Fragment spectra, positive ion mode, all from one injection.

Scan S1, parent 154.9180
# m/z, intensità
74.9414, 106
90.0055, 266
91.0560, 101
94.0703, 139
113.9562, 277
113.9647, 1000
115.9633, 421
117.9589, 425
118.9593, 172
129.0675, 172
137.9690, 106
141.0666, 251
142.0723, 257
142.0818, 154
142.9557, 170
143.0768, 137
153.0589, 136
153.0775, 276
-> Unassigned. Retention 5.6 min.

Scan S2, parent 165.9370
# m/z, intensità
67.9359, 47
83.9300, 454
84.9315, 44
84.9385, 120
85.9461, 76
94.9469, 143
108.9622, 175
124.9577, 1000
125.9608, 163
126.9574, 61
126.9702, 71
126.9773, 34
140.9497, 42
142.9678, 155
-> Reads as inorganic or metal-containing ion. (p = 0.80). Retention 5.7 min.

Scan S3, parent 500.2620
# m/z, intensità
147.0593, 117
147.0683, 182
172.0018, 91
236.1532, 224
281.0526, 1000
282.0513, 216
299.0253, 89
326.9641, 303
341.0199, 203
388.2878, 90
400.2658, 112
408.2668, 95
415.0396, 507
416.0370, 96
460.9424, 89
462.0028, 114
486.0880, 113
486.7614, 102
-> Not annotated. Retention 5.7 min.

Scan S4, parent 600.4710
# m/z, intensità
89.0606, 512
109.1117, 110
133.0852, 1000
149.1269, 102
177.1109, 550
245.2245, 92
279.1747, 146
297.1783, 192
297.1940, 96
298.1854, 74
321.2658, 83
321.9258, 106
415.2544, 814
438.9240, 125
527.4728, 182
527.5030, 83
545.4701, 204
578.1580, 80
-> Tentatively Polidocanol, CCCCCCCCCCCCOCCOCCOCCOCCOCCOCCOCCOCCOCCO or a related isomer (C30H62O10, [M+NH4]+). Class: Organooxygen compounds. (p = 0.62). Retention 5.7 min.
Assigned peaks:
  89.0606 C4H9O2+
  133.0852 C6H13O3+
  279.1747 C20H23O+
  298.1854 C12H28NO7+
  415.2544 C18H39O10+
Possible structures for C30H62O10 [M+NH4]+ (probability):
  Polidocanol, CCCCCCCCCCCCOCCOCCOCCOCCOCCOCCOCCOCCOCCO (62%)
  other (38%)

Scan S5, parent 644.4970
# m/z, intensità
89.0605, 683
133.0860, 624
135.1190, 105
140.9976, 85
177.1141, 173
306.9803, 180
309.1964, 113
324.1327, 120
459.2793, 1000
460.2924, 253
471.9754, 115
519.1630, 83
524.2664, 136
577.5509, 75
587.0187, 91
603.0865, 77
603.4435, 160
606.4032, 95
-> Ion C32H70NO11+, likely [M+NH4]+ of C32H66O11; structure open. Class: Organooxygen compounds. (p = 0.74). Retention 5.7 min.
Assigned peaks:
  89.0605 C4H9O2+
  133.0860 C6H13O3+
  459.2793 C20H43O11+
Possible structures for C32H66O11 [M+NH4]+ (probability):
  CCCCCCCCCCCCOCCOCCOCCOCCOCCOCCOCCOCCOCCOCCO (38%)
  other (62%)

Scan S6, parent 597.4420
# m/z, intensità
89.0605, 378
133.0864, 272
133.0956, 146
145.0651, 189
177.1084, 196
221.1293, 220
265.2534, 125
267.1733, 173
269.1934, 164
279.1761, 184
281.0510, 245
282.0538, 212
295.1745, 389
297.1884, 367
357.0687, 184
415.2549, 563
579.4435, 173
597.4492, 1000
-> No confident match or formula. Retention 5.7 min.

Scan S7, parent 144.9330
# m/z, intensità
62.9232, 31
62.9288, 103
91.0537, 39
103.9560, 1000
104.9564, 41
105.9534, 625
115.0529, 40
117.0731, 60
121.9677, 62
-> Reads as inorganic or metal-containing ion. (p = 0.80). Retention 5.6 min.

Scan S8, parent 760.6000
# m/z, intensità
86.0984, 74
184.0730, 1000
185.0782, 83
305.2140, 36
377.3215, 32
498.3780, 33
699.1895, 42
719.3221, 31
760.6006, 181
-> Tentatively the lipid SM 36:3;O3 (C41H79N2O7P, [M+NH4]+). (p = 0.54). Retention 5.7 min.

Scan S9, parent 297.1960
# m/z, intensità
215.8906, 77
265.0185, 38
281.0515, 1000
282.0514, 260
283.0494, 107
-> Reads as siloxane background ion. (p = 0.95). Retention 5.7 min.

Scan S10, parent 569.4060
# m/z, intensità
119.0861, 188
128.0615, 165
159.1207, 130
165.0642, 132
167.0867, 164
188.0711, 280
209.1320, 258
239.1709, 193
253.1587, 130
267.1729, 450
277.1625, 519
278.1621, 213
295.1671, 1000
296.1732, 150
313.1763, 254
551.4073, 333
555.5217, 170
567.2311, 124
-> Unknown. Retention 5.6 min.

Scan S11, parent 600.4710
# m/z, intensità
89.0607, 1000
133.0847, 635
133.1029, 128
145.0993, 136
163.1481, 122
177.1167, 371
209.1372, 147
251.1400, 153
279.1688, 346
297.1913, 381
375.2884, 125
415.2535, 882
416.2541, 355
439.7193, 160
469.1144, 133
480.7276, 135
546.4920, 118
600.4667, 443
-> The ion is C30H66NO10+. Retention 5.7 min.

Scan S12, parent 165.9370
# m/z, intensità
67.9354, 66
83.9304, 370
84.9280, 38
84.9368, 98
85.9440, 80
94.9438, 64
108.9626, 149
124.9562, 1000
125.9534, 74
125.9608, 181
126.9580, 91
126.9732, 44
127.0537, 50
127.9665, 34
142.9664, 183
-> Reads as inorganic or metal-containing ion. (p = 0.80). Retention 5.7 min.

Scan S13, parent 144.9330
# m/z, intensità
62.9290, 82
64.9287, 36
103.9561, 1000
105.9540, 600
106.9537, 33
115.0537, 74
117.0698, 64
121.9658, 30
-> Reads as inorganic or metal-containing ion. (p = 0.80). Retention 5.6 min.

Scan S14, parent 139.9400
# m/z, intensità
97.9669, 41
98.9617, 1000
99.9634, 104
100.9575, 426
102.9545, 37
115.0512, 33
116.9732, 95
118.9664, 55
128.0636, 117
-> Reads as inorganic or metal-containing ion. (p = 0.80). Retention 5.6 min.

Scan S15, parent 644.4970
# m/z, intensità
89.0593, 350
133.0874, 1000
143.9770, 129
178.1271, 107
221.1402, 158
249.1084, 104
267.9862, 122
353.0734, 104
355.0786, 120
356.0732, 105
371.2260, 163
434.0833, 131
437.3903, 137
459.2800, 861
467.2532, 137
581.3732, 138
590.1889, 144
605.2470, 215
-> Ion formula probably C32H70NO11+. Retention 5.7 min.

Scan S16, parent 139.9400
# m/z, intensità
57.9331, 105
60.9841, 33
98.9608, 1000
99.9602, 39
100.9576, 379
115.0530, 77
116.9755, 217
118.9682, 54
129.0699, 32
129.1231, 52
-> Reads as inorganic or metal-containing ion. (p = 0.80). Retention 5.6 min.

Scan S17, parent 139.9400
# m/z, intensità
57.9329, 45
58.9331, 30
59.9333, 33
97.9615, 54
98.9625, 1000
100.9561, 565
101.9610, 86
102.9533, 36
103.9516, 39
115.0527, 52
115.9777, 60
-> Reads as inorganic or metal-containing ion. (p = 0.80). Retention 5.6 min.

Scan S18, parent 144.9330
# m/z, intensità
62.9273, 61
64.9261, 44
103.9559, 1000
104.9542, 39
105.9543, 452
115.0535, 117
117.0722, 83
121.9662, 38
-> Reads as inorganic or metal-containing ion. (p = 0.80). Retention 5.6 min.

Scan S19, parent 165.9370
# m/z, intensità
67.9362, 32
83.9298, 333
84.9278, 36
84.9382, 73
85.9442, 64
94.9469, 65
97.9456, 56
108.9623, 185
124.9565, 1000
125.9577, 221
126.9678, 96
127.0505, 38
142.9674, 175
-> Reads as inorganic or metal-containing ion. (p = 0.80). Retention 5.7 min.

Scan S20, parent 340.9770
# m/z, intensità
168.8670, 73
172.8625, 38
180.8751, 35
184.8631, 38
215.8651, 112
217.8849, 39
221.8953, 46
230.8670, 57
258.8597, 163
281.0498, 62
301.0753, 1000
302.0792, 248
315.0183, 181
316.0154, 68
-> Reads as inorganic or metal-containing ion. (p = 0.80). Retention 5.5 min.

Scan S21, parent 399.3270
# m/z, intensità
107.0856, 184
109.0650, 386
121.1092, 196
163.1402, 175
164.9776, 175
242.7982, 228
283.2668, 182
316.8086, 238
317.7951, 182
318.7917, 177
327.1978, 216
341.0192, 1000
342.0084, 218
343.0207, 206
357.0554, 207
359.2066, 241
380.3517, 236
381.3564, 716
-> Ion formula probably C27H43O2+. This spectrum alone may not be enough to confirm it. Retention 5.6 min.

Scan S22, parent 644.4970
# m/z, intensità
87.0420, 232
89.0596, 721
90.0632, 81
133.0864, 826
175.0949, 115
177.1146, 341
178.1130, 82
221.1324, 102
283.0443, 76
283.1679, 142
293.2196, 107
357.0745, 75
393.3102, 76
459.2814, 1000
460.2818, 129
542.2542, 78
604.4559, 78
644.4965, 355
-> Ion formula probably C32H70NO11+. (p = 0.74). Retention 5.7 min.
Assigned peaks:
  89.0596 C4H9O2+
  133.0864 C6H13O3+
  177.1146 C11H15NO+•
  221.1324 C17H17+
  459.2814 C20H43O11+
  644.4965 precursor

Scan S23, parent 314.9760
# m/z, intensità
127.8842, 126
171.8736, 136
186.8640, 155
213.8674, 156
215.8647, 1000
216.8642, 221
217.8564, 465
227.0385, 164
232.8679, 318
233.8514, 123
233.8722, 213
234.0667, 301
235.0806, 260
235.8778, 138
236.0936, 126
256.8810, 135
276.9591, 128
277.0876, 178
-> Reads as inorganic or metal-containing ion. (p = 0.65). Retention 5.6 min.

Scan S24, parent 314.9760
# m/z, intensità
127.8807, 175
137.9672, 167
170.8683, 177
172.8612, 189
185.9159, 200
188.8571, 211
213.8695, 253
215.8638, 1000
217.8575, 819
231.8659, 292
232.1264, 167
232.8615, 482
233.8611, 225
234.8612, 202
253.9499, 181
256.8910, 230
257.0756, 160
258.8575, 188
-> Reads as inorganic or metal-containing ion. (p = 0.65). Retention 5.5 min.

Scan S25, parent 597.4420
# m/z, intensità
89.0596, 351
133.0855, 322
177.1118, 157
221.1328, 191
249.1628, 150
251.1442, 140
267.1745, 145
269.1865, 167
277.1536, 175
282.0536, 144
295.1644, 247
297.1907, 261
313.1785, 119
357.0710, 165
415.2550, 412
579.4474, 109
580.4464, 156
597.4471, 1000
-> No annotation. Retention 5.7 min.

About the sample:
Acquired on: Xevo TQ MS
Sample metadata: run type: blank
Dataset: L psaliote H35 pure compared on three substrates
